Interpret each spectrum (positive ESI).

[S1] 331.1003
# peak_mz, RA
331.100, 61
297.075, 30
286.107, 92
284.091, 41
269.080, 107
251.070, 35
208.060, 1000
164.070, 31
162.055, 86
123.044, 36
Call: C17H16NO6+; most likely C17H15NO6 as [M+H]+. No structure assigned. What was isolated is the M+1 isotope of that ion. Eluted at 3.1 min.

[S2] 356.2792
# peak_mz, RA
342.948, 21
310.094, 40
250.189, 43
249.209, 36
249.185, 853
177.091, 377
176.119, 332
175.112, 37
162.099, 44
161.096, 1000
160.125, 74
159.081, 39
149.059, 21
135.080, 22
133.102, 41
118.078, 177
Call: [M+NH4]+ of C20H34O4; best candidate, uncertain: 1,4-bis(2-tert-butylperoxypropan-2-yl)benzene, CC(C)(C)OOC(C)(C)c1ccc(C(C)(C)OOC(C)(C)C)cc1. Eluted at 3.3 min.
Assigned peaks: 118.078 C9H10+•; 133.102 C10H13+; 161.096 C11H13O+; 176.119 C12H16O+•; 177.091 C11H13O2+
Candidates for C20H34O4 [M+NH4]+, with the chance of each: 1,4-bis(2-tert-butylperoxypropan-2-yl)benzene, CC(C)(C)OOC(C)(C)c1ccc(C(C)(C)OOC(C)(C)C)cc1: 0.57; something else: 0.43

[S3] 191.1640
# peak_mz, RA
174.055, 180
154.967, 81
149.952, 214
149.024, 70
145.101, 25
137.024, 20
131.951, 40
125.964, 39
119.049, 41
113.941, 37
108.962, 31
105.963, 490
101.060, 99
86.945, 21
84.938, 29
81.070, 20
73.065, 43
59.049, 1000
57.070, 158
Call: C10H23O3+; most likely C10H22O3 as [M+H]+. No structure assigned. Eluted at 3.1 min.
Assigned peaks: 57.070 C4H9+; 59.049 C3H7O+; 73.065 C4H9O+; 101.060 C5H9O2+ (C5H14O lost)
Candidates for C10H22O3 [M+H]+, with the chance of each: 1-(1-butoxypropan-2-yloxy)propan-2-ol, CCCCOCC(C)OCC(C)O: 0.18; 2-(2-butoxypropoxy)propan-1-ol, CCCCOC(C)COC(C)CO: 0.05; something else: 0.77

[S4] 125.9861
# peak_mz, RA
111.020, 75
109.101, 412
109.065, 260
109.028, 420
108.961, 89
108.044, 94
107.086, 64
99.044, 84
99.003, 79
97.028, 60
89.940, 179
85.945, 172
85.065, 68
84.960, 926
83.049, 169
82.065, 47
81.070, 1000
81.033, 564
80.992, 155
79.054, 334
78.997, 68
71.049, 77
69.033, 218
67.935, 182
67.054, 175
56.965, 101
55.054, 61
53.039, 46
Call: Formula: undetermined. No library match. Eluted at 3.2 min.

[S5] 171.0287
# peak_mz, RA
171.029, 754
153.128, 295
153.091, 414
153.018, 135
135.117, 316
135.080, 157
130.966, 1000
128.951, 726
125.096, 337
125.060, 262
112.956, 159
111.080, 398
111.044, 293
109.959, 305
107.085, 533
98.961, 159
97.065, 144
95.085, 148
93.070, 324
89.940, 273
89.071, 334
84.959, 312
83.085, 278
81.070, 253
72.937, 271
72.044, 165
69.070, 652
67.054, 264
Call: C7H7O5+; most likely C7H6O5 as [M+H]+. No structure assigned. Some main peaks are unassigned, so the spectrum may be mixed. Eluted at 3.3 min.

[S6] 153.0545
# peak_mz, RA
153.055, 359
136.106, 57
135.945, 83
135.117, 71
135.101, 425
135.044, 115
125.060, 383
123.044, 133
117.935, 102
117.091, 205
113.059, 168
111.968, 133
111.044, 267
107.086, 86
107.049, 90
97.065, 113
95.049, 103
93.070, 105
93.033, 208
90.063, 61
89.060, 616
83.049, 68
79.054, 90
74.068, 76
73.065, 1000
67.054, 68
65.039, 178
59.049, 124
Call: The ion is C8H9O3+. Eluted at 3.2 min.

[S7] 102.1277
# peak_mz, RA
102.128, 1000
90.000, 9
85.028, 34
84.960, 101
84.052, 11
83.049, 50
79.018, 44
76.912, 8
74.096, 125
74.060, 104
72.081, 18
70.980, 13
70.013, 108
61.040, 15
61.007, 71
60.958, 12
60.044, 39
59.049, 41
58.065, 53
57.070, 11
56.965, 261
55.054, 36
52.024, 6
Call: The ion is C6H16N+. Eluted at 3.3 min.

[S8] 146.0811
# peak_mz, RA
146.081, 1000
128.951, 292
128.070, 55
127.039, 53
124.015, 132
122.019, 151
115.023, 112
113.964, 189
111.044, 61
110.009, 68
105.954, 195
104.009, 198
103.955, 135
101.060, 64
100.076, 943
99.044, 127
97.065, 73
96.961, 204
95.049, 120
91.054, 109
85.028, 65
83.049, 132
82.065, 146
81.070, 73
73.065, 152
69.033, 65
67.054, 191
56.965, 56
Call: C6H12NO3+; most likely C6H11NO3 as [M+H]+. No structure assigned. Eluted at 3.1 min.

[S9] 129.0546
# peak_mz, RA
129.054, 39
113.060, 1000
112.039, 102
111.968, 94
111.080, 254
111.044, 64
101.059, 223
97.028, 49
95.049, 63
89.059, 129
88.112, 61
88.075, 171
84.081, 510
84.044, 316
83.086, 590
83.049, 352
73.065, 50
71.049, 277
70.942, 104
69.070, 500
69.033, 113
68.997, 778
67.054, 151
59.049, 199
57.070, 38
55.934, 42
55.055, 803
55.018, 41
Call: Neutral losses: CO to 101.059, CH2O2 to 83.049, C2H4O2 to 69.033, C2H2O3 to 55.055. By mass alone: 113.060 C6H9O2+, 111.044 C6H7O2+, 101.059 C5H9O2+, 89.059 C4H9O2+, 84.044 C4H6NO+, 83.049 C5H7O+, 71.049 C4H7O+, 69.070 C5H9+, 69.033 C4H5O+, 67.054 C5H7+, 59.049 C3H7O+, 55.055 C4H7+. Formula: undetermined. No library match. Eluted at 3.3 min.

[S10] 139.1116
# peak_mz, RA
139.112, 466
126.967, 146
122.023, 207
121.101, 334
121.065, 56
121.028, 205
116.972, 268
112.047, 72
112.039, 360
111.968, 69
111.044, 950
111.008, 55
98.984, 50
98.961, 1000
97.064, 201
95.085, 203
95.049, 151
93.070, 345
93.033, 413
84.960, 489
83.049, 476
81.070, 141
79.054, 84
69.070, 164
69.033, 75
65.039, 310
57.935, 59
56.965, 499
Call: The ion is C9H15O+. Some main peaks are unassigned, so the spectrum may be mixed. Eluted at 3.3 min.

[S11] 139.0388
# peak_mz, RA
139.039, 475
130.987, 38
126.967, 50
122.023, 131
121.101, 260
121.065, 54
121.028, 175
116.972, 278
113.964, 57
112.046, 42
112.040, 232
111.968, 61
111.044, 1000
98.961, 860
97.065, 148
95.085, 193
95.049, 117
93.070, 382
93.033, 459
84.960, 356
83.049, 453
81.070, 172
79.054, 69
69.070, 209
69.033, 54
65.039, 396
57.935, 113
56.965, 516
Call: The ion is C7H7O3+. Eluted at 3.3 min.

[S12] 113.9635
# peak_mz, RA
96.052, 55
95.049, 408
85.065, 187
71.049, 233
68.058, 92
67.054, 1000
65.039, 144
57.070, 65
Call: Formula: undetermined. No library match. Eluted at 3.1 min.

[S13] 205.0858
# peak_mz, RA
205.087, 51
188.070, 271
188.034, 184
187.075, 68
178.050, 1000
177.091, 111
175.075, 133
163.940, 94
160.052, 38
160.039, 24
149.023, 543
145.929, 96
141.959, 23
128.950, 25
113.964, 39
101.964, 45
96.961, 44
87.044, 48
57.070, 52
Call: The ion is C12H13O3+. Eluted at 3.3 min.

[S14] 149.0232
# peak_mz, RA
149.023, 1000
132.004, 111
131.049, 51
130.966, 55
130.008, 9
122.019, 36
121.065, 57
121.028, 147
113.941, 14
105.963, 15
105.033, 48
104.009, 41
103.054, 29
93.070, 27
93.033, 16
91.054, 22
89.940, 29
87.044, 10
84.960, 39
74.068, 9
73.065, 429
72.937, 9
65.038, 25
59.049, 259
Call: Best ion formula, uncertain: C8H5O3+. This ion alone may not settle the call. Eluted at 3.2 min.

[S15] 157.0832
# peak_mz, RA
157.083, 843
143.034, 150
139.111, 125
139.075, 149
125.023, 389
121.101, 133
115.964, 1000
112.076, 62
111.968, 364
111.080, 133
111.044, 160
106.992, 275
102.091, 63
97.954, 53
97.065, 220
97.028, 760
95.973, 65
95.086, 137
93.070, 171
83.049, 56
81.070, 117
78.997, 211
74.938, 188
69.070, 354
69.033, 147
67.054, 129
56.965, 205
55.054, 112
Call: Best ion formula, uncertain: C6H14NaO3+. A better scan would help confirm this. Some main peaks are unassigned, so the spectrum may be mixed. Eluted at 3.2 min.

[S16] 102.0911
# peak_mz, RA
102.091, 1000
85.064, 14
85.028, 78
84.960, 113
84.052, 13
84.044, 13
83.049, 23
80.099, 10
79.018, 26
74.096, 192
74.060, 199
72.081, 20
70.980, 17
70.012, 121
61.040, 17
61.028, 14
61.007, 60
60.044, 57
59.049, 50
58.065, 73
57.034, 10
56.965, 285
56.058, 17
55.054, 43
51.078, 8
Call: The ion is C5H12NO+. Eluted at 3.1 min.

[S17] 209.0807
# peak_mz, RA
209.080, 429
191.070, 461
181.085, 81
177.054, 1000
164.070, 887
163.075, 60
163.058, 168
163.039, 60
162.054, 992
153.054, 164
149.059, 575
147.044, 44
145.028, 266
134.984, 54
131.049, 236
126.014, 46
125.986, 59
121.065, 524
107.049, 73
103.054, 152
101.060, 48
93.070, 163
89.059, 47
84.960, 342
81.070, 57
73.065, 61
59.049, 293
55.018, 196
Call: [M+H]+ of C11H12O4; probably Sinapaldehyde, COc1cc(C=CC=O)cc(OC)c1O or a near isomer. Eluted at 3.3 min.
Assigned peaks: 55.018 C3H3O+; 59.049 C3H7O+; 73.065 C4H9O+; 81.070 C6H9+; 89.059 C4H9O2+; 93.070 C7H9+; 101.060 C5H9O2+; 103.054 C8H7+; 107.049 C7H7O+; 121.065 C8H9O+ (C3H4O3 lost); 131.049 C9H7O+ (C2H6O3 lost); 145.028 C9H5O2+ (C2H8O2 lost); 147.044 C9H7O2+ (C2H6O2 lost); 149.059 C9H9O2+ (C2H4O2 lost); 153.054 C8H9O3+ (C3H4O lost); 163.039 C9H7O3+ (C2H6O lost); 163.075 C10H11O2+ (CH2O2 lost); 177.054 C10H9O3+ (CH4O lost); 181.085 C10H13O3+ (CO lost); 191.070 C11H11O3+ (H2O lost); 209.080 C11H13O4+ (precursor)
Candidates for C11H12O4 [M+H]+, with the chance of each: Sinapaldehyde, COc1cc(C=CC=O)cc(OC)c1O: 0.50; something else: 0.50

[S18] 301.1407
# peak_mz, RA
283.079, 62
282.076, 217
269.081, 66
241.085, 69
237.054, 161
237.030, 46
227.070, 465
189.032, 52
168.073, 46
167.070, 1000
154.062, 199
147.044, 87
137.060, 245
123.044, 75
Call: Best ion formula, uncertain: C16H22NaO4+. Eluted at 3.2 min.
Assigned peaks: 123.044 C7H7O2+; 137.060 C8H9O2+; 147.044 C9H7O2+; 154.062 C8H10O3+•; 167.070 C9H11O3+

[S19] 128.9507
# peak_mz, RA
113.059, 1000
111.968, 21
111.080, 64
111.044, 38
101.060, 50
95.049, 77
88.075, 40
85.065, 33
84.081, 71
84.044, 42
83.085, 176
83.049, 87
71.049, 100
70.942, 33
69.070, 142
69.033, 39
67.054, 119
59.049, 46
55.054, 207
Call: Best ion formula, uncertain: C2H3Cl2O2+. Some main peaks are unassigned, so the spectrum may be mixed. Eluted at 3.2 min.

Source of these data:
The study covers: Aspergillaceae sp., Meruliaceae sp.
Acquired on: Q Exactive Plus
Material: unwetted wood shavings
Extract: 50/50 methanol/water
Dataset: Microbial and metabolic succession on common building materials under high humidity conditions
Tags: metabolomics, built environment, wood
